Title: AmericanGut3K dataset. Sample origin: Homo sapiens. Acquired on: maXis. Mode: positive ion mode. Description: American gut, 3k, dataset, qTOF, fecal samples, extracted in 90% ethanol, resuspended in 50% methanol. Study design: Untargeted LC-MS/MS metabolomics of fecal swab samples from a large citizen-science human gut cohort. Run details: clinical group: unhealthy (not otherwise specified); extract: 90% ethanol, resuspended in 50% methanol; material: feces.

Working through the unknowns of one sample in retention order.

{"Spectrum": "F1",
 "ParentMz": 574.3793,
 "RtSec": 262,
 "msms": [[143.107, 1000, "C8H15O2+"], [574.377, 670, "C26H56NO12+ (precursor)"], [557.356, 256], [144.110, 126], [89.060, 72, "C4H9O2+"], [133.087, 64], [187.135, 62], [177.109, 53], [558.365, 52], [309.173, 49], [275.188, 36], [572.352, 36], [254.142, 35], [571.355, 34], [572.395, 33]]}
Interpretation: C26H56NO12+; most likely C26H52O12 as [M+NH4]+. No structure assigned. A better scan would help confirm this.
Chance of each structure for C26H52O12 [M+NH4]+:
- CCCCCC(=O)OCCOCCOCCOCCOCCOCCOCCOCCOCCOCCO 0.34
- CCC(C)(C)C(=O)OCCOCCOCCOCCOCCOCCOCCOCCOCCOCCO 0.06
- none of these 0.60

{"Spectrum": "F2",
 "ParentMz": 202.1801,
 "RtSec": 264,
 "msms": [[202.180, 1000, "C11H24NO2+ (precursor)"], [174.185, 263, "C10H24NO+ (CO lost)"], [184.170, 107], [156.175, 24, "C10H22N+ (CH2O2 lost)"], [184.203, 20], [184.142, 16], [86.060, 13, "C4H8NO+"], [142.053, 12], [185.172, 12], [113.148, 10], [170.823, 10], [174.159, 10], [85.103, 8], [90.057, 8], [177.978, 8]]}
Interpretation: C11H24NO2+; most likely C11H23NO2 as [M+H]+. No structure assigned. A better scan would help confirm this.

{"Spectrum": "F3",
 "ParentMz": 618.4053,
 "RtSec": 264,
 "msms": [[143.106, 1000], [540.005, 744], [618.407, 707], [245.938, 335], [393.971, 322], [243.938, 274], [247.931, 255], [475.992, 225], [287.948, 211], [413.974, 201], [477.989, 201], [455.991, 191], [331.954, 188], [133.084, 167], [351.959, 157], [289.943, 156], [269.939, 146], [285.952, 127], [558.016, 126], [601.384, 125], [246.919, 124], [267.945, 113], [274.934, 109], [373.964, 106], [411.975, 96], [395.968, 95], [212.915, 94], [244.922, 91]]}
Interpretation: Composition C28H60NO13+; not identified further. A better scan would help confirm this. Much of the strong signal is not assigned to this ion.

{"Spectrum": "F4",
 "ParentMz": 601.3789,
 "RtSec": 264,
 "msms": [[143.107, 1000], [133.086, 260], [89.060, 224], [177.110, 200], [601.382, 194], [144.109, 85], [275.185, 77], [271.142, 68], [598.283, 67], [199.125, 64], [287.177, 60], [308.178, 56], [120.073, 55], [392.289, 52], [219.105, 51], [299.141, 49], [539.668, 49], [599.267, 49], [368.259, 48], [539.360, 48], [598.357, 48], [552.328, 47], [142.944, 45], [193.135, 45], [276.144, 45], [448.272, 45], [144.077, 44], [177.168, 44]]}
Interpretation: Ion formula probably C28H57O13+.

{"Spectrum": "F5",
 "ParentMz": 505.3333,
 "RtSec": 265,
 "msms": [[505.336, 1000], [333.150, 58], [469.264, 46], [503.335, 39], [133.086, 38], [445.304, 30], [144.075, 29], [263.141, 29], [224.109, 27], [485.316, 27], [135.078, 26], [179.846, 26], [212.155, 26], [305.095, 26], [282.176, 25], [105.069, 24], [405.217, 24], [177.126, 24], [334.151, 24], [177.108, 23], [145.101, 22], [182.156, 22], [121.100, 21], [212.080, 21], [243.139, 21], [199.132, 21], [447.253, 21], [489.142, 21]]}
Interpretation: Ion formula probably C26H49O9+. A better scan would help confirm this.

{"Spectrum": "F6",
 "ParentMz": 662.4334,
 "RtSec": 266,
 "msms": [[662.434, 1000, "C30H64NO14+ (precursor)"], [143.107, 618, "C8H15O2+"], [133.086, 176], [645.407, 167, "C30H61O14+ (NH3 lost)"], [89.061, 97], [144.110, 66], [646.406, 62], [177.111, 61, "C8H17O4+"], [221.133, 56, "C17H17+"], [315.156, 45], [339.154, 44], [628.108, 42], [656.358, 41], [393.244, 37], [91.064, 35], [160.006, 35], [262.126, 35], [277.114, 35], [645.307, 35], [608.205, 34], [109.100, 33], [132.920, 33], [549.813, 33], [430.211, 30], [649.356, 30], [659.350, 30], [361.223, 29], [643.055, 29]]}
Interpretation: Ion formula probably C30H64NO14+. A better scan would help confirm this.

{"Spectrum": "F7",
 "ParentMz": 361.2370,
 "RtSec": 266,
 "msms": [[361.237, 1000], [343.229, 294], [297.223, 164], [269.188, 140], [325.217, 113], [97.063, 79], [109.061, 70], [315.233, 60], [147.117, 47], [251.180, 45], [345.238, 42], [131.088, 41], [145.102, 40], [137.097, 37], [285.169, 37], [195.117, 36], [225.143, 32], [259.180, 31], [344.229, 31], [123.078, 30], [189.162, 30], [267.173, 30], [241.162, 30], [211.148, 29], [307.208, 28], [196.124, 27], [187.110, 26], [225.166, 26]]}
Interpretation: Composition C22H33O4+; not identified further. A better scan would help confirm this.

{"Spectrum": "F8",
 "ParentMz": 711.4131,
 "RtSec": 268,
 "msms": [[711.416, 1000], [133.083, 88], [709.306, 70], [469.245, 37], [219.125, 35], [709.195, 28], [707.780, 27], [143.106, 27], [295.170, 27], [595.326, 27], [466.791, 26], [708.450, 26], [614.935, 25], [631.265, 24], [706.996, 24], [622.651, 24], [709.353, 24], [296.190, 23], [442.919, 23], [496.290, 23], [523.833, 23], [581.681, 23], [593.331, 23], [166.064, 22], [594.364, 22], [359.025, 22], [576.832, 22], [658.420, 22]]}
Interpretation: Ion formula probably C32H64NaO15+. Another ion of the same compound would help confirm this.

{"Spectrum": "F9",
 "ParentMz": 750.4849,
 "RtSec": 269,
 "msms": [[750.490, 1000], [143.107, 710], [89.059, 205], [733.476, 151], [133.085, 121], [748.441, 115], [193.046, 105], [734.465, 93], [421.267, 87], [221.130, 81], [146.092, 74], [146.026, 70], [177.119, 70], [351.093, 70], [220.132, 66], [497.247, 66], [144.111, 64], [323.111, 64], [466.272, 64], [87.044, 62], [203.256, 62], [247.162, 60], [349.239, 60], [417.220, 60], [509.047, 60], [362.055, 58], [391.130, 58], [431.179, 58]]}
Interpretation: Small ions: 146.092 C5H12N3O2+, 143.107 C8H15O2+, 89.059 C4H9O2+, 87.044 C4H7O2+.

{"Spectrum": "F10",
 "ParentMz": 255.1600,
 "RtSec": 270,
 "msms": [[195.137, 1000, "C12H19O2+ (C2H4O2 lost)"], [255.160, 815, "C14H23O4+ (precursor)"], [196.146, 271], [191.145, 264], [239.153, 218], [175.147, 195, "C13H19+ (CH4O4 lost)"], [111.082, 182], [149.136, 135], [110.109, 122], [137.093, 106], [210.158, 106], [160.992, 99], [196.994, 96], [200.099, 96], [167.149, 92], [202.115, 86], [139.079, 83], [131.072, 73], [153.014, 73], [209.155, 69], [193.156, 63], [126.097, 59], [173.131, 59], [152.148, 53]]}
Interpretation: Ion formula probably C14H23O4+. A better scan would help confirm this.

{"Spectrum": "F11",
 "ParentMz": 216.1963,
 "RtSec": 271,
 "msms": [[216.196, 1000, "C12H26NO2+ (precursor)"], [174.185, 826, "C10H24NO+ (C2H2O lost)"], [156.175, 166, "C10H22N+ (C2H4O2 lost)"], [198.184, 151, "C12H24NO+ (H2O lost)"], [175.191, 130], [157.173, 53], [174.098, 47], [86.063, 40], [134.980, 32], [88.046, 30]]}
Interpretation: C12H26NO2+; most likely C12H25NO2 as [M+H]+. No structure assigned. A better scan would help confirm this.
Chance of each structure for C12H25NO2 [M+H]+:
- CC(=O)NCCCCCCCCCCO (in silico) 0.09
- CCCCCCCCN(CCO)C(C)=O (in silico) 0.05
- none of these 0.86

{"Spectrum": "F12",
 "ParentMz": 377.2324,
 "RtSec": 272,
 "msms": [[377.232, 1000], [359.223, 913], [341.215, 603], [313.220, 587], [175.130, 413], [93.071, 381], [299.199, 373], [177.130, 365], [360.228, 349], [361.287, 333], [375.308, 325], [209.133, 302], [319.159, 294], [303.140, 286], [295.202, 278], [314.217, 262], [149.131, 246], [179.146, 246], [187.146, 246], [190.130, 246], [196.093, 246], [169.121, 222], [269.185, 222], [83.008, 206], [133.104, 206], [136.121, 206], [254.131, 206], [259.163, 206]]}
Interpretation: Composition C22H33O5+; not identified further. Much of the strong signal is not assigned to this ion.

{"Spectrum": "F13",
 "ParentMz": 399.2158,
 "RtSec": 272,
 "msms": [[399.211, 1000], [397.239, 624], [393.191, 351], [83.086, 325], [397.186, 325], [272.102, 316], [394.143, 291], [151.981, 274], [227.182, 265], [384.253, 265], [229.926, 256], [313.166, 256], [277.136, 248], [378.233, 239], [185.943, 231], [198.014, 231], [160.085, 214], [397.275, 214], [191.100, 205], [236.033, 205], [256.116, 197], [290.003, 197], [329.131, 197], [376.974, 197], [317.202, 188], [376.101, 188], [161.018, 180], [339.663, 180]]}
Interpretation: Composition C22H32NaO5+; not identified further. Another ion of the same compound would help confirm this.

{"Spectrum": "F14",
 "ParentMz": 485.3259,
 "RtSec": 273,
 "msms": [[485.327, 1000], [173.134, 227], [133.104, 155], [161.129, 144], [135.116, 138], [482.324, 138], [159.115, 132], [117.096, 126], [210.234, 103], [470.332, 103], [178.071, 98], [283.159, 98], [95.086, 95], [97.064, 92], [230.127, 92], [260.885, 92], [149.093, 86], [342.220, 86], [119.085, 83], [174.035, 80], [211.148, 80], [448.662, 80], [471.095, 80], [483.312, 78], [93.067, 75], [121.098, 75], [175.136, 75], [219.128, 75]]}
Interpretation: Composition C30H45O5+; not identified further. A better scan would help confirm this.

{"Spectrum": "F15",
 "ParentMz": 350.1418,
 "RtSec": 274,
 "msms": [[119.085, 1000, "C9H11+"], [350.146, 197], [120.089, 117], [117.069, 114, "C9H9+"], [115.052, 98], [232.065, 92], [104.058, 76], [146.025, 73], [187.108, 71], [255.933, 64], [91.051, 60], [217.089, 60, "C11H10FN4+"], [272.098, 59], [286.141, 53], [203.906, 52], [121.064, 50, "C8H9O+"], [185.125, 50], [217.113, 50, "C13H14FN2+"], [135.119, 48], [259.092, 48], [260.119, 46], [286.227, 46], [195.136, 43], [334.186, 43], [122.021, 41], [205.159, 41], [302.107, 41], [332.139, 41]]}
Interpretation: Ion formula probably C19H17FN5O+.
Chance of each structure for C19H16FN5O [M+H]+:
- Cc1ccc(C)c(Cn2cnc3c(nnn3-c3ccc(F)cc3)c2=O)c1 0.38
- Cc1ccc(C)c(Cn2cnc3c(nnn3-c3cccc(F)c3)c2=O)c1 0.03
- none of these 0.59

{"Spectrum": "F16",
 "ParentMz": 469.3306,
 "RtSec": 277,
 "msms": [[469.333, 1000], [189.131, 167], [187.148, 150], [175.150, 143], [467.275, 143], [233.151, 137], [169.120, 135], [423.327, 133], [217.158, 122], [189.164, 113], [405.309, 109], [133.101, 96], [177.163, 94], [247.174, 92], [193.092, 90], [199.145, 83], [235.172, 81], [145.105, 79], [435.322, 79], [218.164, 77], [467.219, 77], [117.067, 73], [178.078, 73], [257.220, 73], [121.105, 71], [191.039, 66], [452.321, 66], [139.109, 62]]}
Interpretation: Composition C30H45O4+; not identified further.

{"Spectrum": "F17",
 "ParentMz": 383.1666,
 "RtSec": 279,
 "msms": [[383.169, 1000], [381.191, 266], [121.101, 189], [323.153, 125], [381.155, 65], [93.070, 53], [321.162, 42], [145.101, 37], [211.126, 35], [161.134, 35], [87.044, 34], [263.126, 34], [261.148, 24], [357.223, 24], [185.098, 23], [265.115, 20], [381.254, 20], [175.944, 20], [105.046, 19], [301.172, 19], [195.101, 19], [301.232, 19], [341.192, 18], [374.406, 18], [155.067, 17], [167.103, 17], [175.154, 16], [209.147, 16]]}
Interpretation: Ion formula probably C17H28NaO8+. A better scan would help confirm this.

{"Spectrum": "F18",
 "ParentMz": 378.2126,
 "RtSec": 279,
 "msms": [[121.101, 1000, "C9H13+"], [301.163, 326, "C15H25O6+ (C2H7NO2 lost)"], [299.184, 308, "C16H27O5+ (CH5NO3 lost)"], [93.068, 286], [241.140, 240], [179.103, 169], [161.131, 160, "C12H17+"], [319.156, 154], [376.257, 126], [333.243, 120], [239.168, 114], [179.137, 111], [188.073, 108], [318.257, 108], [218.108, 105], [261.150, 105], [240.164, 95], [211.125, 92], [364.139, 92], [79.058, 86], [227.206, 86], [293.154, 83], [94.076, 80], [245.194, 80], [302.166, 77], [320.154, 77], [220.027, 74], [321.066, 74]]}
Interpretation: Ion formula probably C17H32NO8+.

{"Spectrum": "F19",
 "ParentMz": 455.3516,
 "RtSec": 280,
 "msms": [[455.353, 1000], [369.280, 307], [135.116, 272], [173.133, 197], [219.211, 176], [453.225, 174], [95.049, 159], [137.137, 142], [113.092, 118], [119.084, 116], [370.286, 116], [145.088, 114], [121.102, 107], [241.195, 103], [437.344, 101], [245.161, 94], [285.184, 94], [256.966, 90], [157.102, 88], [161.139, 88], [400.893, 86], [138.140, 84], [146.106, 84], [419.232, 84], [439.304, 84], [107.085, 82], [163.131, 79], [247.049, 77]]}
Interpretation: Composition C30H47O3+; not identified further.
